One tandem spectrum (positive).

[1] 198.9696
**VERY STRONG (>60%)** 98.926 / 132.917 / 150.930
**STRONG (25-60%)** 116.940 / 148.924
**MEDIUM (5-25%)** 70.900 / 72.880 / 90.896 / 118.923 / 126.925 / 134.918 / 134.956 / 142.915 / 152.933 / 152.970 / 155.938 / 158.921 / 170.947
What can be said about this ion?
Likely inorganic or metal-containing ion. Retention 578 s.

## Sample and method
Organism: Akkermansia muciniphila
Instrument: impact HD
Medium: diluted BHI
Extract: 50% methanol-water
Strain: ATCC BAA-835
Treatment: no supplement (control)
Setting: anaerobic
Time: 48 h
Title: Human Gut Bacteria Pilot Biotransformation
